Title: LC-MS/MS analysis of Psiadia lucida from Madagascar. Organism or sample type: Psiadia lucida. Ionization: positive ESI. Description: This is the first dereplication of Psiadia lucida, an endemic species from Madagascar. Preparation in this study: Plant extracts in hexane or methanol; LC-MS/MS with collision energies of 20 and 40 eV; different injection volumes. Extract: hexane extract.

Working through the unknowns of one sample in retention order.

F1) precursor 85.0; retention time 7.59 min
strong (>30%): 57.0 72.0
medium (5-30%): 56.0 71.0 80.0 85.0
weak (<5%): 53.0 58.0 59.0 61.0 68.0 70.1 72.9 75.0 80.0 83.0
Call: Likely inorganic or metal-containing ion. Estimated probability 0.80.

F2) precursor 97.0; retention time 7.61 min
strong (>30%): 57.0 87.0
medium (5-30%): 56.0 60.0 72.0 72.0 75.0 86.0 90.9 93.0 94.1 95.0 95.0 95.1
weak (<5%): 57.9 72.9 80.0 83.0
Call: Likely calcium adduct ion: CaC4H9+. Estimated probability 0.64.

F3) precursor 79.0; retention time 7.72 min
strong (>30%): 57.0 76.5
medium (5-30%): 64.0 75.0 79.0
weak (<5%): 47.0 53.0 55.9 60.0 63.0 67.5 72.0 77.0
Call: Composition C2H7OS+; not identified further.

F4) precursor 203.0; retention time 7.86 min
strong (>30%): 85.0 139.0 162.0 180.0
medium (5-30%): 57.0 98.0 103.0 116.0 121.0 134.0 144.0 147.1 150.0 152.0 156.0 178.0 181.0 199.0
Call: Likely calcium adduct ion: CaC8H12O2Na+. Estimated probability 0.76.

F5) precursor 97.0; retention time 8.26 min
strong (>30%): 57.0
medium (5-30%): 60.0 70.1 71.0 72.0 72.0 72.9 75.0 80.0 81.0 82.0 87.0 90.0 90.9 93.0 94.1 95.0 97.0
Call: Likely calcium adduct ion: CaC4H9+. Estimated probability 0.64.

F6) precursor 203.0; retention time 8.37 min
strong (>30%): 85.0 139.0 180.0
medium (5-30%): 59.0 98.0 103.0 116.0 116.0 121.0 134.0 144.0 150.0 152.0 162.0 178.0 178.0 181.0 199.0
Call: Likely calcium adduct ion: CaC8H12O2Na+. Estimated probability 0.76.

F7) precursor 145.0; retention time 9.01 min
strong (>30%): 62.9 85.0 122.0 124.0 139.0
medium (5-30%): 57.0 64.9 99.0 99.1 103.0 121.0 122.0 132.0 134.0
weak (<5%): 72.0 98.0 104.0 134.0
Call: Likely inorganic or metal-containing ion. This scan alone may not settle the call. Estimated probability 0.74.

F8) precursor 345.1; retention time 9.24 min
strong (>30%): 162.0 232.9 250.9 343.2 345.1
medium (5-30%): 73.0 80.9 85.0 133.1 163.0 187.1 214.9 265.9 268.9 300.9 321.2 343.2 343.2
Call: Composition C18H17O7+; not identified further. This scan alone may not settle the call.

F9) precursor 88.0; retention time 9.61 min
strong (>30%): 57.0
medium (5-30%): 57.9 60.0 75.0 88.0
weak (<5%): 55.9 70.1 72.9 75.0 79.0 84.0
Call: Likely inorganic or metal-containing ion. Estimated probability 0.65.

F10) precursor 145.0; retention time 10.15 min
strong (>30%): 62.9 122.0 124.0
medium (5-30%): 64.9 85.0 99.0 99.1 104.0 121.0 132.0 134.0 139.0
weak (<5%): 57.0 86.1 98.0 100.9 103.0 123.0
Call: Likely inorganic or metal-containing ion. Estimated probability 0.80.

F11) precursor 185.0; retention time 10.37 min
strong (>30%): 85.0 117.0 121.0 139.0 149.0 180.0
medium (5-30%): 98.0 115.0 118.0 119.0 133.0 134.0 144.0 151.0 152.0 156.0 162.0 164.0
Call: Likely inorganic or metal-containing ion. Estimated probability 0.65.

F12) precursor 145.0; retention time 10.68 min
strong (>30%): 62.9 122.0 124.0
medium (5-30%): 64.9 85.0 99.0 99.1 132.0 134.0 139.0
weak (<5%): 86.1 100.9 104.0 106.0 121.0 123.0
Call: Likely inorganic or metal-containing ion. Estimated probability 0.80.

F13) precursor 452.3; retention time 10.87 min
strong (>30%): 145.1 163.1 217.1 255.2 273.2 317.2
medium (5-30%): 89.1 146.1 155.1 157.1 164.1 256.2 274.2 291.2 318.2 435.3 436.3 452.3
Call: Composition C22H46NO8+; not identified further. Estimated probability 0.98.

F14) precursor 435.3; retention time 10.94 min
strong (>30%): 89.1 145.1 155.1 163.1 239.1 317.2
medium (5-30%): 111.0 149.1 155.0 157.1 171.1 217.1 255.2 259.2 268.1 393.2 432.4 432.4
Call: Ion formula probably C22H43O8+. This ion alone may not settle the call. Estimated probability 0.87.

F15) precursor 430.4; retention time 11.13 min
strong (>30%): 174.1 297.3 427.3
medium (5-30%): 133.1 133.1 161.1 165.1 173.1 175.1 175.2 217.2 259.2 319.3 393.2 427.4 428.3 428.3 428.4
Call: Composition C25H52NO4+; not identified further. This scan alone may not settle the call.

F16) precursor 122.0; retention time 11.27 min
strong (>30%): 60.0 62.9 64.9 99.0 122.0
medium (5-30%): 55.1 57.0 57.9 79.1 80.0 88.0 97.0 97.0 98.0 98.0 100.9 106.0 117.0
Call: Likely inorganic or metal-containing ion. Estimated probability 0.80.

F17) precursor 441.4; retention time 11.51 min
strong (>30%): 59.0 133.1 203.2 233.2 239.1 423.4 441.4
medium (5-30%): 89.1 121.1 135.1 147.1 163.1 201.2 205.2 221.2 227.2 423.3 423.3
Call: Composition C30H49O2+; not identified further. This scan alone may not settle the call.

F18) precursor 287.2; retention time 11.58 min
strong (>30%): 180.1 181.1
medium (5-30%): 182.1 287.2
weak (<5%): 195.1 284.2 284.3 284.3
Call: Likely formula C20H18N2 ([M+H]+, ion C20H19N2+). Estimated probability 0.72.

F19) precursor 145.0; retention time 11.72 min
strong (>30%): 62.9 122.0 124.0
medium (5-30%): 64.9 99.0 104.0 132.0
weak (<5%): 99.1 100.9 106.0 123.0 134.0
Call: Likely inorganic or metal-containing ion. Estimated probability 0.80.

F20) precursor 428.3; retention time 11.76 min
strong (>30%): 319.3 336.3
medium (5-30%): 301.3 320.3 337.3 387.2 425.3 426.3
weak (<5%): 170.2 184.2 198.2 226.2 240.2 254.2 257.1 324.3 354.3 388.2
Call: Ion formula probably C24H46NO5+. This scan alone may not settle the call.

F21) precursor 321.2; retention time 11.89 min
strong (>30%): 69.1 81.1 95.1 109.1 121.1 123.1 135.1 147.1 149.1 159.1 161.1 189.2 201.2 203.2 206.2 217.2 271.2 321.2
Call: Ion formula probably C16H33O6+. The call may need more than this one scan. Estimated probability 0.54.

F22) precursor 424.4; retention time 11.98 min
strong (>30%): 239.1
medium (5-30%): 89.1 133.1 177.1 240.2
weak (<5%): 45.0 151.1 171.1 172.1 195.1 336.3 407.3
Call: Likely Laureth-5, CCCCCCCCCCCCOCCOCCOCCOCCOCCO or a close isomer (C22H46O6, [M+NH4]+). Class: Organooxygen compounds. Estimated probability 0.77.
Ranked candidates for C22H46O6 [M+NH4]+: Laureth-5, CCCCCCCCCCCCOCCOCCOCCOCCOCCO, p=43% | CCCCCCCCCCC(C)OCCOCCOCCOCCOCCO, p=17% | CCCCCCCCCC(CC)OCCOCCOCCOCCOCCO, p=4% | CCCCCCCC(CCCC)OCCOCCOCCOCCOCCO, p=3% | none of these, p=33%

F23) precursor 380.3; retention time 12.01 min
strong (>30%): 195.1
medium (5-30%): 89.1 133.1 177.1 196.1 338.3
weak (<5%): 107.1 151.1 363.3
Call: Main product ions: 195.1 C8H19O5+, 151.1 C6H15O4+. [M+NH4]+ of C20H42O5; a weak lead is 3,6,9,12-Tetraoxatetracosan-1-ol, CCCCCCCCCCCCOCCOCCOCCOCCO or something close to it. Class: Organooxygen compounds. Estimated probability 0.68.
Ranked candidates for C20H42O5 [M+NH4]+: 3,6,9,12-Tetraoxatetracosan-1-ol, CCCCCCCCCCCCOCCOCCOCCOCCO, p=68% | 2-[2-[2-(2-dodecan-2-yloxyethoxy)ethoxy]ethoxy]ethanol, CCCCCCCCCCC(C)OCCOCCOCCOCCO, p=9% | 2-[2-[2-(2-dodecan-3-yloxyethoxy)ethoxy]ethoxy]ethanol, CCCCCCCCCC(CC)OCCOCCOCCOCCO, p=6% | none of these, p=17%

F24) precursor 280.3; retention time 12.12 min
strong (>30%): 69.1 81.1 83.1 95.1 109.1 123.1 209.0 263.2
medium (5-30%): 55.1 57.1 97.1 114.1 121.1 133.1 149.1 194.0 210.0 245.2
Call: Ion formula probably C18H34NO+. This scan alone may not settle the call. Estimated probability 0.76.

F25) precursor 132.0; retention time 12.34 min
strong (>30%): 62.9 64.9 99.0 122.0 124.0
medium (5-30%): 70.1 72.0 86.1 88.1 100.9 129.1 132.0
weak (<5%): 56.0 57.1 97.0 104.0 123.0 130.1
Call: Likely inorganic or metal-containing ion. Estimated probability 0.80.
